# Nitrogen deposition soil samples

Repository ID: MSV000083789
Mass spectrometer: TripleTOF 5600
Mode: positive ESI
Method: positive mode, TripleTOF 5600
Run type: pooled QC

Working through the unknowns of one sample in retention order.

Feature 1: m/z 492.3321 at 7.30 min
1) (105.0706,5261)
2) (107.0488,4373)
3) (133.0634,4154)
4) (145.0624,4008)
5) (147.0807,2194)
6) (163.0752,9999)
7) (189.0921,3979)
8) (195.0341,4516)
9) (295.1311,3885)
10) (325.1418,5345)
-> Low-mass fragments fit 105.0706 C8H9+. No formula scored well. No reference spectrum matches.

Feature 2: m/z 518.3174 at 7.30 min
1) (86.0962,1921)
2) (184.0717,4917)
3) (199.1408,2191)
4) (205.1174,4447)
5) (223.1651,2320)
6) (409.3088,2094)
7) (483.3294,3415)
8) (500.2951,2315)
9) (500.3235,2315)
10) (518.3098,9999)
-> Low-mass fragments fit 86.0962 C5H12N+. No formula scored well. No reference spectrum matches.

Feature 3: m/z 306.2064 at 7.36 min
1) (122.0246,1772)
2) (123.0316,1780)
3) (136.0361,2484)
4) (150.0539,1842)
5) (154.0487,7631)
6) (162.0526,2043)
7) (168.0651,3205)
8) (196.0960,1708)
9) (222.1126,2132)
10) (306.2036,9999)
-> No formula scored well. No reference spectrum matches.

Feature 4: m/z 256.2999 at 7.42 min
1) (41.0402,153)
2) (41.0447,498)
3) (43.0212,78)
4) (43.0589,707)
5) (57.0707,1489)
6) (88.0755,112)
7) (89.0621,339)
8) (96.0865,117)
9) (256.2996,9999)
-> Composition C17H38N+; not identified further.

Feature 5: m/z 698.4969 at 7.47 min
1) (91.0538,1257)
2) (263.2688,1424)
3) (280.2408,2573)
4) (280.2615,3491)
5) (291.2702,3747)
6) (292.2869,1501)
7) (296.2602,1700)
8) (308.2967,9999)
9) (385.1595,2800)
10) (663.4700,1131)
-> Low-mass fragments fit 91.0538 C7H7+. No formula scored well. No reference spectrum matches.

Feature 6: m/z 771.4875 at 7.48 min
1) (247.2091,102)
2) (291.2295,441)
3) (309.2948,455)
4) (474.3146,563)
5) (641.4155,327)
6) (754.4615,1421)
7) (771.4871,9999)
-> Ion formula probably C39H72NaO13+. Another ion of the same compound would help confirm this.

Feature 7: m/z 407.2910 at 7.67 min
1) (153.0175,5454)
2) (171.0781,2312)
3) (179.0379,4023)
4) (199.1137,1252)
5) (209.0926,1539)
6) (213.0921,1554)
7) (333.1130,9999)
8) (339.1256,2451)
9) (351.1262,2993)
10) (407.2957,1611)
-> No formula scored well. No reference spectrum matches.

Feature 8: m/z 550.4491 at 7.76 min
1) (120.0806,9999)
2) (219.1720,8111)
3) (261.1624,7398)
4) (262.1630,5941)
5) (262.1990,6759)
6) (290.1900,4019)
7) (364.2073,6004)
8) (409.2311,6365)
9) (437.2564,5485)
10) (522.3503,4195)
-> Low-mass fragments fit 120.0806 C8H10N+. No formula scored well. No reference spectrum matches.

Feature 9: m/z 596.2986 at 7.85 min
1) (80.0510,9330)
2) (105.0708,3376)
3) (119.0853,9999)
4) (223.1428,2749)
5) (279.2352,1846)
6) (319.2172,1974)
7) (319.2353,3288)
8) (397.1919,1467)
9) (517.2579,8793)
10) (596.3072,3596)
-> Low-mass fragments fit 119.0853 C9H11+, 105.0708 C8H9+. No formula scored well. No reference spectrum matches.

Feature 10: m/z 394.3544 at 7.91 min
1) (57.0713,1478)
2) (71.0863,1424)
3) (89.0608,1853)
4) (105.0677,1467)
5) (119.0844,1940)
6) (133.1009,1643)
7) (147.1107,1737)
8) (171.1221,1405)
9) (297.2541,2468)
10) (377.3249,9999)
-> Ion formula probably C21H48NO5+. This scan alone may not settle the call. Estimated probability 0.73.
Ranked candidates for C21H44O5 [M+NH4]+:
0.24 2-[2-[2-(2-tridecoxyethoxy)ethoxy]ethoxy]ethanol, CCCCCCCCCCCCCOCCOCCOCCOCCO
0.04 2-[2-[2-[2-(11-methyldodecoxy)ethoxy]ethoxy]ethoxy]ethanol, CC(C)CCCCCCCCCCOCCOCCOCCOCCO
0.72 other

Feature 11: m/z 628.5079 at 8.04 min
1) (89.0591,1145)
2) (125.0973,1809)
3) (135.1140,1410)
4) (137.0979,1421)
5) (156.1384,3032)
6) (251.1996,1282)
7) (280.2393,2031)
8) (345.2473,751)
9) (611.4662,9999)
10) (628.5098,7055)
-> Low-mass fragments fit 125.0973 C8H13O+, 89.0591 C4H9O2+. No formula scored well. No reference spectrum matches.

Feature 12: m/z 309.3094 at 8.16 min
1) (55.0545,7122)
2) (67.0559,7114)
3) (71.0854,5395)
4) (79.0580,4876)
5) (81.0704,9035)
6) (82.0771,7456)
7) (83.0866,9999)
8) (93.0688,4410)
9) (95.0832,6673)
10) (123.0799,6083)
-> Low-mass fragments fit 83.0866 C6H11+, 81.0704 C6H9+, 55.0545 C4H7+. No formula scored well. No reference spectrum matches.

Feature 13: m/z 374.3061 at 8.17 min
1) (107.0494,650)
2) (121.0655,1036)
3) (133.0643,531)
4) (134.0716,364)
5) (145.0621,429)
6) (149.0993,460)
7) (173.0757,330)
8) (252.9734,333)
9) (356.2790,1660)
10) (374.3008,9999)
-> Low-mass fragments fit 121.0655 C8H9O+. No formula scored well. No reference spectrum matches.

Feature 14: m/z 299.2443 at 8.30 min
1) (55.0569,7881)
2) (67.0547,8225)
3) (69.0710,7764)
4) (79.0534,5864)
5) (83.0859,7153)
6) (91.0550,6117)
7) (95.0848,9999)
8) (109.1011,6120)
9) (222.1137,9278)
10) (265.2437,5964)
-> Low-mass fragments fit 83.0859 C6H11+, 69.0710 C5H9+, 67.0547 C5H7+. No formula scored well. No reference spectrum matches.

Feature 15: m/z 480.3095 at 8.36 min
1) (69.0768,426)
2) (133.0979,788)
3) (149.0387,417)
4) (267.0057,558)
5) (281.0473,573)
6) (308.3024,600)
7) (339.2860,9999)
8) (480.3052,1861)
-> Composition C23H47NO7P+; not identified further. This scan alone may not settle the call.

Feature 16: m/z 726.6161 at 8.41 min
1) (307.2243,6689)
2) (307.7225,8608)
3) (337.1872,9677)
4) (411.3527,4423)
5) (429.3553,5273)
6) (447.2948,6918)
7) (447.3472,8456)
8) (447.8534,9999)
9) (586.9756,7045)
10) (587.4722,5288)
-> No formula scored well. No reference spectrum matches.

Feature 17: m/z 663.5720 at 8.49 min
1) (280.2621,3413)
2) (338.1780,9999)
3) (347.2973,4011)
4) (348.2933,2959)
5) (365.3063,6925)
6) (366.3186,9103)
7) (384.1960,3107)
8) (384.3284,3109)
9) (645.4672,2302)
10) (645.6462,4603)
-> No formula scored well. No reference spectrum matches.

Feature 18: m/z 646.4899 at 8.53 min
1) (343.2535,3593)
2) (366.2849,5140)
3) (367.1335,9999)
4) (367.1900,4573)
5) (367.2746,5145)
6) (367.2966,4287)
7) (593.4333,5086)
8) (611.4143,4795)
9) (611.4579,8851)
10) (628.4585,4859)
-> No formula scored well. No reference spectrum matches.

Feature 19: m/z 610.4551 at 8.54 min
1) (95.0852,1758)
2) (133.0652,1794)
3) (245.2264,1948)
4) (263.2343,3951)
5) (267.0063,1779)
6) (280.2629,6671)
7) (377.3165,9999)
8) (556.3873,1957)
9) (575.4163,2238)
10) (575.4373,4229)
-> Neutral losses: H2O + NH3 to 575.4163. Low-mass fragments fit 95.0852 C7H11+. No formula scored well. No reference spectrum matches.

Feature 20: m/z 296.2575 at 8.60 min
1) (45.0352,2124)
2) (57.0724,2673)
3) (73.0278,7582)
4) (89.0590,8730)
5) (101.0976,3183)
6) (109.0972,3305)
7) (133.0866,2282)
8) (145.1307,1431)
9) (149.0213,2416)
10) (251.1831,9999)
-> Ion formula probably C18H34NO2+. This spectrum alone may not be enough to confirm it. Some main peaks are unassigned, so the spectrum may be mixed.

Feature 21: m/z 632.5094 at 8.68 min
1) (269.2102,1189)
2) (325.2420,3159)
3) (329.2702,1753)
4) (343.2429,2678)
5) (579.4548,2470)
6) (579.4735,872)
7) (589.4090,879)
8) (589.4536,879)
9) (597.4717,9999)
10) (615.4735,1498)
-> Neutral losses: H2O + NH3 to 597.4717. Ranked ion formulas (unconfirmed): C35H70NO8+ (score 0.45, explains 64%). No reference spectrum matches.

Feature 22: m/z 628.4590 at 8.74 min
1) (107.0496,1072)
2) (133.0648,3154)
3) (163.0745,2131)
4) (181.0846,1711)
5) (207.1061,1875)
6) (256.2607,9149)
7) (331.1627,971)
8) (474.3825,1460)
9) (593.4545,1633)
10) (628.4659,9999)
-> Ion formula probably C31H66NO11+. This spectrum alone may not be enough to confirm it.

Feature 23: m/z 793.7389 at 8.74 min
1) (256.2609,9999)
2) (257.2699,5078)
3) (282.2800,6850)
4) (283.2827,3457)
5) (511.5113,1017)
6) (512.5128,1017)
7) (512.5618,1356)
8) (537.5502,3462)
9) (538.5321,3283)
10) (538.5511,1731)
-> Fragments: 511.5113 C33H67O3+, 282.2800 C18H36NO+. Ion formula probably C49H97N2O5+. Estimated probability 0.53.
Ranked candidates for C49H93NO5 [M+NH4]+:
0.15 CCCCCCCCCCCCCC=CC(O)C(CO)NC(=O)CCCCCCCC=CCCCCCOC(=O)CCCCCCCCCCCCCCC
0.05 CCCCCCCCCCCCCC=CC(O)C(CO)NC(=O)CCCCCC=CCCCCCCCCOC(=O)CCCCCCCCCCCCCC
0.04 CCCCCCCCCCCCCCCCC(=O)OCCCCCCCCC=CCC=CCCC(=O)NC(CO)C(O)CCCCCCCCCCCCC
0.04 CCCCCCCCCCCCCC=CC(O)C(CO)NC(=O)CCCC=CCCCCCCOC(=O)CCCCCCCCCCCCCCCCCC
0.04 CCCCCCCCCCCCCC=CC(O)C(CO)NC(=O)CCCCCCCC=CCCCCOC(=O)CCCCCCCCCCCCCCCC
0.68 other

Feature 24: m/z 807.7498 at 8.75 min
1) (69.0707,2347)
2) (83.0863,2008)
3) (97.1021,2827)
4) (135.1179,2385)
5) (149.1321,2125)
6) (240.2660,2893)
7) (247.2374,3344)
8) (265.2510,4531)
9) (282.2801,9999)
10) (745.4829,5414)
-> Low-mass fragments fit 135.1179 C10H15+, 97.1021 C7H13+, 69.0707 C5H9+. No formula scored well. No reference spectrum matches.

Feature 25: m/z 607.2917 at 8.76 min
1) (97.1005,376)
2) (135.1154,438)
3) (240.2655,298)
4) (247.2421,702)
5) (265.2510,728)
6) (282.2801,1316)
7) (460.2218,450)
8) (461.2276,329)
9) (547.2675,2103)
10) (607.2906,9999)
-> Low-mass fragments fit 97.1005 C7H13+. No formula scored well. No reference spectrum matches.

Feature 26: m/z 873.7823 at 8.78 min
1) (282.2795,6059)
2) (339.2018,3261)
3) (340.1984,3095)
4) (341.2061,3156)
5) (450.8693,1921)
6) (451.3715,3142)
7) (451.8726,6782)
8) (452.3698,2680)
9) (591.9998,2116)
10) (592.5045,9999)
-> Ion formula probably C56H103O6+. The selected precursor is its M+2 isotope peak.

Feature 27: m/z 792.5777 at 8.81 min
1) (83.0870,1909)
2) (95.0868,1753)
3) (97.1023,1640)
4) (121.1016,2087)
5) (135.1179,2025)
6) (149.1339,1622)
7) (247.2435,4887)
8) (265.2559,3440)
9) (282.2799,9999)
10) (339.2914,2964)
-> Fragments: 282.2799 C18H36NO+, 247.2435 C18H31+. Ion formula probably C42H83NO10P+. Estimated probability 0.77.

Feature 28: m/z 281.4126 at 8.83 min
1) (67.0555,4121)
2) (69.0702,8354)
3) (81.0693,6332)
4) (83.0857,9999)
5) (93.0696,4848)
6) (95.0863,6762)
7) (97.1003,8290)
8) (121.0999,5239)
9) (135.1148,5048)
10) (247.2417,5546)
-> Low-mass fragments fit 81.0693 C6H9+, 69.0702 C5H9+. No formula scored well. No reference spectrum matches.

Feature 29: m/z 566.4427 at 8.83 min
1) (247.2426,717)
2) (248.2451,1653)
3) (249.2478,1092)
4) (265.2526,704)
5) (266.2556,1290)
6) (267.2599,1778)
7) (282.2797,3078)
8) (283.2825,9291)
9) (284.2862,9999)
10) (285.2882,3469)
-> No formula scored well. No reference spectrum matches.

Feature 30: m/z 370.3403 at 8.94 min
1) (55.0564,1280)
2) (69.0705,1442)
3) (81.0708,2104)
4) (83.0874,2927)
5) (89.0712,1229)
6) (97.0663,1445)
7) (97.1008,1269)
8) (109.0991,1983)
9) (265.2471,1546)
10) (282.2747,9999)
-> Low-mass fragments fit 97.1008 C7H13+, 81.0708 C6H9+, 69.0705 C5H9+. No formula scored well. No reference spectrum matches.
